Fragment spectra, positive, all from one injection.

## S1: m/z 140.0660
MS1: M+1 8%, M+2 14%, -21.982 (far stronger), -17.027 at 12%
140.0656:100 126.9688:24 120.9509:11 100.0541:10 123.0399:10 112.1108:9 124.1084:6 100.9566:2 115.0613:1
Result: Precursor loses NH3 to 123.0399. RT 2.0 min. Energy setting: 9.

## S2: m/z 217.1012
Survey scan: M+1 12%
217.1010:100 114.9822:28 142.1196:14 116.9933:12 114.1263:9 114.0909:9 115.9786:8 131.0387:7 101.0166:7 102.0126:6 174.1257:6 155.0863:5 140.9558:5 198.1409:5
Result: By mass alone: 114.0909 C6H12NO+. RT 2.1 min. Energy setting: 14.9.

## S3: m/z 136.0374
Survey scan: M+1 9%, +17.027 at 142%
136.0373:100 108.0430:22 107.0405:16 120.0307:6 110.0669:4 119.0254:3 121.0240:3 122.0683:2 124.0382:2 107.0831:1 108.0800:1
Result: Precursor loses CO to 108.0430. RT 2.2 min. Energy setting: 8.

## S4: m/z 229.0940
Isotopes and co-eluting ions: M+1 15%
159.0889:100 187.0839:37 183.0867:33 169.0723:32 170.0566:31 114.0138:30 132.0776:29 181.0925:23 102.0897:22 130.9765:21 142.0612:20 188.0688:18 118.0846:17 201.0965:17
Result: Composition C13H13N2O2+; not identified further. A better scan would help confirm this. Much of the strong signal is not assigned to this ion. RT 2.3 min. Energy setting: 16.

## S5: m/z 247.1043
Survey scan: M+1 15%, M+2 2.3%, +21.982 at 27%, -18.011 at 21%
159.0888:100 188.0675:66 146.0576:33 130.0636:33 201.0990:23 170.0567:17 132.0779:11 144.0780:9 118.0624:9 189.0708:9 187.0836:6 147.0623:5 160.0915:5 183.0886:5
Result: Precursor loses CH2O2 to 201.0990. By mass alone: 130.0636 C9H8N+. Often a marker: 130.0636 (indole methylene); isomers are possible. RT 2.4 min. Energy setting: 17.3.

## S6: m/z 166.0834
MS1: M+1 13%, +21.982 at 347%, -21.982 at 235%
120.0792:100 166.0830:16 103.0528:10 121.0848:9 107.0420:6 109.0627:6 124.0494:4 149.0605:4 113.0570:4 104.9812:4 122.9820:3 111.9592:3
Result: Ion formula probably C7H13NNaO2+. This ion alone may not settle the call. RT 2.5 min. Energy setting: 11.

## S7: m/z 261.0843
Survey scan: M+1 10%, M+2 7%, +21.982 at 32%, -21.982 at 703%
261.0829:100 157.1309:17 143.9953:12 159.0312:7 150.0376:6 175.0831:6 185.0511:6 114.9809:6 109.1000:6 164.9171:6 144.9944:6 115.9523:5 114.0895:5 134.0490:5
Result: By mass alone: 109.1000 C8H13+. RT 2.5 min. Energy setting: 18.

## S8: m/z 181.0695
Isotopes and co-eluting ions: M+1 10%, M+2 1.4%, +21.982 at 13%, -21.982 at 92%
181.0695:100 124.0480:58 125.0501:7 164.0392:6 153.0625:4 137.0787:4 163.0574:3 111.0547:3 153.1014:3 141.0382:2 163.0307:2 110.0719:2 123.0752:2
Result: Composition C7H9N4O2+; not identified further. A better scan would help confirm this. RT 2.6 min. Energy setting: 12.

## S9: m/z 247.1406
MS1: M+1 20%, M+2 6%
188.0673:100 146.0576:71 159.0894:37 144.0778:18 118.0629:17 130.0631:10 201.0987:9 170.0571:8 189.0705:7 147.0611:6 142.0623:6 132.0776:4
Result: Precursor loses C3H9N to 188.0673. By mass alone: 130.0631 C9H8N+. RT 2.8 min. Energy setting: 17.

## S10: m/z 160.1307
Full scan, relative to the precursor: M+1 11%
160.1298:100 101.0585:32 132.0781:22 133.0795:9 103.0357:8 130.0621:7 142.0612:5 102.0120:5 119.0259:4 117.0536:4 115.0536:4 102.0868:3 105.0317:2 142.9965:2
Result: Precursor loses C3H9N to 101.0585. RT 2.8 min. Energy setting: 10.

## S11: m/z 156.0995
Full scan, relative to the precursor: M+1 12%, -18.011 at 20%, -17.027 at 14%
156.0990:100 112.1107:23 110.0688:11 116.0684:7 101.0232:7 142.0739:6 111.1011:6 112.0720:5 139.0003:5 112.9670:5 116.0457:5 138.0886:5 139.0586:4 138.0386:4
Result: Precursor loses H2O to 138.0886, CO2 to 112.1107. By mass alone: 112.1107 C7H14N+. RT 2.8 min. Energy setting: 10.

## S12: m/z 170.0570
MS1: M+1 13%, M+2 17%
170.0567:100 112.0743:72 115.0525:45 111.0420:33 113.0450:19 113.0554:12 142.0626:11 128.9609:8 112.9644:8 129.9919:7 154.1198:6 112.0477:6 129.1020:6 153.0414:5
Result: Precursor loses CO to 142.0626. By mass alone: 115.0525 C9H7+. RT 3.0 min. Energy setting: 11.

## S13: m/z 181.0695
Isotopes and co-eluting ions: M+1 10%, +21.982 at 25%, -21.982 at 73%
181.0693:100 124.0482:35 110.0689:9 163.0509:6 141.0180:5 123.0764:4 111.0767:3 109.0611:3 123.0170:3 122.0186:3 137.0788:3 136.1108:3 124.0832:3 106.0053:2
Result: By mass alone: 123.0170 C5H3N2O2+. RT 3.1 min. Energy setting: 12.

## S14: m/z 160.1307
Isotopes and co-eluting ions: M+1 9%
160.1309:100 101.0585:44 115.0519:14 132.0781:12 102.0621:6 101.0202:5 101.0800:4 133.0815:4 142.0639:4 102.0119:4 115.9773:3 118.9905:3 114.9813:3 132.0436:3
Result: Precursor loses C3H9N to 101.0585. RT 3.2 min. Energy setting: 10.

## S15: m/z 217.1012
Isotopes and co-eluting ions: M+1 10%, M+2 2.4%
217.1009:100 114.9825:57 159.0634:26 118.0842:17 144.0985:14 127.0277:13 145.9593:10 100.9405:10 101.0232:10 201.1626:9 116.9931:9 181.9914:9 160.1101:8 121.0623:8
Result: Unknown. RT 3.4 min. Energy setting: 14.9.

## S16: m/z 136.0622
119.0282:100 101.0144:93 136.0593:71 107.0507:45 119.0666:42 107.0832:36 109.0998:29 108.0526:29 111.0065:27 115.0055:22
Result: Unassigned. RT 3.6 min. Energy setting: 8.

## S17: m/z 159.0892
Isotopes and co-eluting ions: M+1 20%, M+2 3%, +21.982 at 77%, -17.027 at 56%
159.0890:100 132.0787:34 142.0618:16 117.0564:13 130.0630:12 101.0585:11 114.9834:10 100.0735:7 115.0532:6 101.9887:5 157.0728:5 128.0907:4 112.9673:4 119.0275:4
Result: Precursor loses NH3 to 142.0618, HCN to 132.0787. By mass alone: 115.0532 C9H7+. RT 3.6 min. Energy setting: 10.

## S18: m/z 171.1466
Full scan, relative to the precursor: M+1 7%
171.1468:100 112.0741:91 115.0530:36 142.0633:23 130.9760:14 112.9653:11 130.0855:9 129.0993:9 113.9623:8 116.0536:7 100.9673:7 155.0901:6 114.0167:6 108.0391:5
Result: Precursor loses C3H9N to 112.0741. RT 3.6 min. Energy setting: 11.

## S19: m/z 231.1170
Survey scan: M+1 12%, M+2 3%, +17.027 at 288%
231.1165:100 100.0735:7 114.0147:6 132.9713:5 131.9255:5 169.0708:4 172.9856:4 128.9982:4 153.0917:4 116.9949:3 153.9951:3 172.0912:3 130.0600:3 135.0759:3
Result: Unknown. RT 3.7 min. Energy setting: 16.

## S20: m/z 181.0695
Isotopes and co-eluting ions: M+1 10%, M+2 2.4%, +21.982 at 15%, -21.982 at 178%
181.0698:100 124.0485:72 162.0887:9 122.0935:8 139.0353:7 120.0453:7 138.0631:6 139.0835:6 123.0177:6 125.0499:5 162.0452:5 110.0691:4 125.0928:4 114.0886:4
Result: Ion formula probably C7H9N4O2+. A better scan would help confirm this. RT 3.8 min. Energy setting: 12.

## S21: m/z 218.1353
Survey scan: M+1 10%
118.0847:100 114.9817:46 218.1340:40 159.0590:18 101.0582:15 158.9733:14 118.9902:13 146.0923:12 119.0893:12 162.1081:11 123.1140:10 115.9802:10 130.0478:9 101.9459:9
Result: By mass alone: 118.0847 C5H12NO2+. RT 4.2 min. Energy setting: 15.

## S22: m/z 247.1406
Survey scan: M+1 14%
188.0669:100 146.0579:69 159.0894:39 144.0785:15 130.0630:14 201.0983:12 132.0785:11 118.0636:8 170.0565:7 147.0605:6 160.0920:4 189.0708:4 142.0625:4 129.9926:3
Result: Precursor loses C2H6O to 201.0983, C3H9N to 188.0669. By mass alone: 159.0894 C10H11N2+, 118.0636 C8H8N+. Often a marker: 159.0894 (tryptophan immonium); isomers are possible. RT 4.3 min. Energy setting: 17.

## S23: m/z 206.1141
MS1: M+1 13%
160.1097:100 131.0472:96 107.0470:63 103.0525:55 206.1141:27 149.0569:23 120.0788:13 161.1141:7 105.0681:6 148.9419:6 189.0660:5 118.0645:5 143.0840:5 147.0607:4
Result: Precursor loses CH2O2 to 160.1097. By mass alone: 105.0681 C8H9+, 103.0525 C8H7+. RT 4.4 min. Energy setting: 14.

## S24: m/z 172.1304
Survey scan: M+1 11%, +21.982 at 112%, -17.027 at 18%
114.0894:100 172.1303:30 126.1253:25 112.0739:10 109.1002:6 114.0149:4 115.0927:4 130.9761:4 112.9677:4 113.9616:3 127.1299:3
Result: Precursor loses CH2O2 to 126.1253. By mass alone: 109.1002 C8H13+. RT 4.4 min. Energy setting: 11.

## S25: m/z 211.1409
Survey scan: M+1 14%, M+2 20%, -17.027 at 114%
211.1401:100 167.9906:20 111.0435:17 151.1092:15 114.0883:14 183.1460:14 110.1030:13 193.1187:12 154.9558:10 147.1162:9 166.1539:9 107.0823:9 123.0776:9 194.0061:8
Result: Precursor loses CO to 183.1460. RT 4.5 min. Energy setting: 14.

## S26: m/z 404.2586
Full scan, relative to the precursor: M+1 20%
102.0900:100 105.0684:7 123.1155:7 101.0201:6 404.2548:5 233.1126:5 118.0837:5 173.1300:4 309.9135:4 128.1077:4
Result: By mass alone: 123.1155 C9H15+, 105.0684 C8H9+. RT 4.7 min. Energy setting: 30.

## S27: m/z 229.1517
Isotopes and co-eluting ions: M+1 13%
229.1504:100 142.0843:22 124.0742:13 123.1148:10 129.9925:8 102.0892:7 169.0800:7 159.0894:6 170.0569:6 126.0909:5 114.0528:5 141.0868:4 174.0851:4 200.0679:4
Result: No annotation. RT 4.8 min. Energy setting: 16.

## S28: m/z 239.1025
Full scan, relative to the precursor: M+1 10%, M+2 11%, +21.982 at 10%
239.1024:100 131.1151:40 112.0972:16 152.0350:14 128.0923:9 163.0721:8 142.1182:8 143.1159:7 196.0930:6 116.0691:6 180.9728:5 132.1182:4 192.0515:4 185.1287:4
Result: By mass alone: 116.0691 C5H10NO2+. RT 4.8 min. Energy setting: 17.

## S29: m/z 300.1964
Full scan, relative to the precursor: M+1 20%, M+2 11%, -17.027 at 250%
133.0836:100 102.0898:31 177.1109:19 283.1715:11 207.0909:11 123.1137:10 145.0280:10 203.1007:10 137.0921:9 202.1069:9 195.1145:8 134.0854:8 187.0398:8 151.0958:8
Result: Not annotated. RT 5.1 min. Energy setting: 22.

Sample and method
Source: Homo sapiens
Instrument: Agilent 6550 QTOF
Method: RPLC positive mode
Material: follicular fluid
This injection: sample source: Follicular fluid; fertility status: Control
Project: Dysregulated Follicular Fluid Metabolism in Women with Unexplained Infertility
